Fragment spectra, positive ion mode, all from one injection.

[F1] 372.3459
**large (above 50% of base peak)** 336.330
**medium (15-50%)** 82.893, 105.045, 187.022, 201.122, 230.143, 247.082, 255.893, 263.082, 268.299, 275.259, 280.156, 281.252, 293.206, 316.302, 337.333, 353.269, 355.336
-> Best ion formula, uncertain: C22H46NO3+. Some main peaks are unassigned, so the spectrum may be mixed. RT = 6.2 min

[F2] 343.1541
**large (above 50% of base peak)** 163.076 [C10H11O2+]
**medium (15-50%)** 105.034 [C7H5O+], 164.078
**small (below 15%)** 81.032, 104.898, 104.980, 106.038, 121.902, 139.180, 162.989, 163.109, 215.106 [C14H15O2+], 223.134 [C13H19O3+], 282.179, 294.855, 300.921, 309.272, 327.171
-> Tentatively Di(propylene glycol) dibenzoate, CC(COCC(C)OC(=O)c1ccccc1)OC(=O)c1ccccc1 or a related isomer (C20H22O5, [M+H]+). This scan alone may not settle the call. RT = 6.2 min.
Ranked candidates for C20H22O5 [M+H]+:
- 0.33 Di(propylene glycol) dibenzoate, CC(COCC(C)OC(=O)c1ccccc1)OC(=O)c1ccccc1
- 0.15 2-(2-benzoyloxypropoxy)propyl benzoate, CC(COC(=O)c1ccccc1)OCC(C)OC(=O)c1ccccc1
- 0.08 3-(3-benzoyloxypropoxy)propyl benzoate, O=C(OCCCOCCCOC(=O)c1ccccc1)c1ccccc1
- 0.04 3-(2-benzoyloxypropoxy)propyl benzoate, CC(COCCCOC(=O)c1ccccc1)OC(=O)c1ccccc1
- 0.40 something else

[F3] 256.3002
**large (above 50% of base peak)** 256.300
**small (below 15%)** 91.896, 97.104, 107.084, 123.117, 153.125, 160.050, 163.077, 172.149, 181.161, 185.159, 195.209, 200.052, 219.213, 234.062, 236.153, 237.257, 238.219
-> Best ion formula, uncertain: C17H38N+. This scan alone may not settle the call. RT = 5.9 min

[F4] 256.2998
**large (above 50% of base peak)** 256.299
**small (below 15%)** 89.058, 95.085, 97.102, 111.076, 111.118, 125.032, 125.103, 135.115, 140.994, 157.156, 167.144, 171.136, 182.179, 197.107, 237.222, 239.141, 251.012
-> Best ion formula, uncertain: C17H38N+. This scan alone may not settle the call. RT = 6.0 min

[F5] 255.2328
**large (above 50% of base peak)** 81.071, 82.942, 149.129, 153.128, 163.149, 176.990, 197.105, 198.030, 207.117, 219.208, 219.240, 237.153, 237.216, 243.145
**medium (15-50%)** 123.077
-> The ion is C16H31O2+. This scan alone may not settle the call. Some main peaks are unassigned, so the spectrum may be mixed. RT = 6.1 min

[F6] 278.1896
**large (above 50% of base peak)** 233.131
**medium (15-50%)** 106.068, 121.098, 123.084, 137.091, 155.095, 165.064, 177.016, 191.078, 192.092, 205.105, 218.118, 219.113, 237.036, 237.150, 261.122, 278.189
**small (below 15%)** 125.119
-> Best ion formula, uncertain: C20H24N+. This scan alone may not settle the call. Some main peaks are unassigned, so the spectrum may be mixed. RT = 5.5 min

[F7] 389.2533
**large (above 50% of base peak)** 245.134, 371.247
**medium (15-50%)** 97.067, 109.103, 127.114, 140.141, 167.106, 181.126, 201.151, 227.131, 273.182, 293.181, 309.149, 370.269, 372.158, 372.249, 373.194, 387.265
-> The ion is C20H37O7+. This scan alone may not settle the call. Some main peaks are unassigned, so the spectrum may be mixed. RT = 5.7 min

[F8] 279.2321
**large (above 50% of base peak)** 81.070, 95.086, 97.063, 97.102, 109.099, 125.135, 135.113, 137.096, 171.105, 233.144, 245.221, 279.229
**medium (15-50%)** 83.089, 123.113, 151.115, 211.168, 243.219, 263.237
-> The ion is C18H31O2+. Some main peaks are unassigned, so the spectrum may be mixed. RT = 6.2 min

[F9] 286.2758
**large (above 50% of base peak)** 268.265 [C17H34NO+ (loss of H2O)]
**medium (15-50%)** 238.253 [C16H32N+ (loss of CH4O2)]
**small (below 15%)** 81.071, 97.069, 100.074 [C5H10NO+], 111.120, 139.042, 140.068, 157.049, 197.188 [C13H25O+ (loss of C4H11NO)], 213.779, 239.254, 248.245, 250.257, 269.267, 269.294, 271.228, 286.274 [C17H36NO2+ (precursor)]
-> Ion C17H36NO2+, likely [M+H]+ of C17H35NO2; structure open. RT = 5.4 min

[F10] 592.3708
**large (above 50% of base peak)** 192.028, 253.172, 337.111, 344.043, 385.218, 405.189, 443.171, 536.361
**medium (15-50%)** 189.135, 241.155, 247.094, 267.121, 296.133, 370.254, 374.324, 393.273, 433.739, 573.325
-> Best ion formula, uncertain: C29H54NO11+. This scan alone may not settle the call. Some main peaks are unassigned, so the spectrum may be mixed. RT = 5.6 min

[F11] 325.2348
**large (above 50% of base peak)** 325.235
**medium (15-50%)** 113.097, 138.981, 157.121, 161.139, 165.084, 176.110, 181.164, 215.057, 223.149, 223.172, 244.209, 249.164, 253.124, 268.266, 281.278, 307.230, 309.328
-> The ion is C17H34NaO4+. Another ion of the same compound would help confirm this. Some main peaks are unassigned, so the spectrum may be mixed. RT = 6.1 min

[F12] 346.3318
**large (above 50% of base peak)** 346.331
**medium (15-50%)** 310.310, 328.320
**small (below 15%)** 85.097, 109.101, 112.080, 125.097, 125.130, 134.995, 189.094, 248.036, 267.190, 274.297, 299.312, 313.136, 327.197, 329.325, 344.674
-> Best ion formula, uncertain: C20H44NO3+. RT = 6.1 min

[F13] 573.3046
**large (above 50% of base peak)** 313.272 [C19H37O3+]
**medium (15-50%)** 107.086 [C8H11+], 155.011 [C3H8O5P+], 189.058, 241.137, 289.175, 314.274, 317.062 [C9H18O10P+], 555.292 [C25H48O11P+ (loss of H2O)], 556.293, 560.305
**small (below 15%)** 98.984 [H4O4P+], 225.023 [C6H9O9+], 289.215 [C19H29O2+], 335.061, 393.228 [C22H33O6+], 451.268, 537.300
-> Best ion formula, uncertain: C25H50O12P+. RT = 5.9 min

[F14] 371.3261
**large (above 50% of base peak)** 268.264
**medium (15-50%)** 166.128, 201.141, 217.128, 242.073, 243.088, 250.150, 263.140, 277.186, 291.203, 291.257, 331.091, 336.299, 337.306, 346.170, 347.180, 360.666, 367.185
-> Best ion formula, uncertain: C21H43N2O3+. Some main peaks are unassigned, so the spectrum may be mixed. RT = 5.4 min

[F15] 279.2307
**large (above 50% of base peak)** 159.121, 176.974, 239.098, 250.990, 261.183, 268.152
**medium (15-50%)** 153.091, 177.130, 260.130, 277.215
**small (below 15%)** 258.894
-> Best ion formula, uncertain: C18H31O2+. This scan alone may not settle the call. Some main peaks are unassigned, so the spectrum may be mixed. RT = 6.2 min

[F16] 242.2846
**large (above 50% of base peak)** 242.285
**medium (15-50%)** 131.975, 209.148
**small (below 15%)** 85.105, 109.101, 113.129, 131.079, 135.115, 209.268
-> Best ion formula, uncertain: C16H36N+. RT = 6.2 min

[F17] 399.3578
**large (above 50% of base peak)** 296.296 [C19H38NO+]
**medium (15-50%)** 297.299, 399.358 [C23H47N2O3+ (precursor)]
**small (below 15%)** 298.301
-> [M+H]+ of C23H46N2O3; probably pendecamaine, CCCCCCCCCCCCCCCC(=O)NCCC[N+](C)(C)CC(=O)[O-] or a near isomer. This scan alone may not settle the call. RT = 6.0 min.
Ranked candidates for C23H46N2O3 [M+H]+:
- 0.75 pendecamaine, CCCCCCCCCCCCCCCC(=O)NCCC[N+](C)(C)CC(=O)[O-]
- 0.25 something else

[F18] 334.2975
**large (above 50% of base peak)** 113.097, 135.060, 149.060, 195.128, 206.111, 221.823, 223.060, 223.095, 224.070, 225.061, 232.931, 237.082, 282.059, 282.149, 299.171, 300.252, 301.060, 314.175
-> Best ion formula, uncertain: C18H40NO4+. This scan alone may not settle the call. Some main peaks are unassigned, so the spectrum may be mixed. RT = 5.7 min

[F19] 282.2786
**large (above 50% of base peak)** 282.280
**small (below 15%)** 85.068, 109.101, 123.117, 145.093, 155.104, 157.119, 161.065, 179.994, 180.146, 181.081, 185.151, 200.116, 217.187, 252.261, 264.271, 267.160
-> The ion is C18H36NO+. RT = 5.7 min

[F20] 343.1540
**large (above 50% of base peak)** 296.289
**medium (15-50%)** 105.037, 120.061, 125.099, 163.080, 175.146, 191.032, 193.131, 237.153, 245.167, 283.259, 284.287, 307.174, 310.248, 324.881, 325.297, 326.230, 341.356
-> The ion is C20H23O5+. This scan alone may not settle the call. Some main peaks are unassigned, so the spectrum may be mixed. RT = 6.2 min

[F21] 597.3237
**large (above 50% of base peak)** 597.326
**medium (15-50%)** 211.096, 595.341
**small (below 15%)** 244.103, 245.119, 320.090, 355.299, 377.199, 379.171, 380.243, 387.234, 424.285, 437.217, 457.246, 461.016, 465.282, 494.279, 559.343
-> The ion is C29H50NaO11+. This scan alone may not settle the call. RT = 5.3 min

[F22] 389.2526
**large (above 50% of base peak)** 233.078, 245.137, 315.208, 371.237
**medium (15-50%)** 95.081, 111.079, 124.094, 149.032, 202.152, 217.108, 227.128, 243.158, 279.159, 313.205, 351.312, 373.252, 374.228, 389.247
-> The ion is C20H37O7+. This scan alone may not settle the call. Some main peaks are unassigned, so the spectrum may be mixed. RT = 5.7 min

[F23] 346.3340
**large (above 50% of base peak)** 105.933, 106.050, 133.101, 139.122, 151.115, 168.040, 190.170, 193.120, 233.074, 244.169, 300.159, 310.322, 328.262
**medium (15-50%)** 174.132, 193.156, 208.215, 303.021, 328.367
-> Best ion formula, uncertain: C20H44NO3+. This scan alone may not settle the call. Some main peaks are unassigned, so the spectrum may be mixed. RT = 6.1 min

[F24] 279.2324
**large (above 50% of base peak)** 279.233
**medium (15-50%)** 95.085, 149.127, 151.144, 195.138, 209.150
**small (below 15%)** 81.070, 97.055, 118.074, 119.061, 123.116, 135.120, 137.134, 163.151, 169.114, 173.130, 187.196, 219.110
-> The ion is C18H31O2+. RT = 6.1 min

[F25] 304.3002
**large (above 50% of base peak)** 304.301 [C21H38N+ (precursor)]
**medium (15-50%)** 212.238 [C14H30N+ (loss of C7H8)]
**small (below 15%)** 80.882, 91.054 [C7H7+], 92.057, 136.118, 156.032, 187.133, 213.241, 240.125, 243.309, 245.967, 274.775, 283.774, 293.133, 298.938
-> The ion is C21H38N+. This scan alone may not settle the call. RT = 5.9 min

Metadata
Species named by the depositors: Homo sapiens
Acquired on: maXis
Preparation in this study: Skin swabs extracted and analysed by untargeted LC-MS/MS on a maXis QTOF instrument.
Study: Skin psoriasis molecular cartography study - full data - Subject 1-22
Tags: Skin, Psoriasis
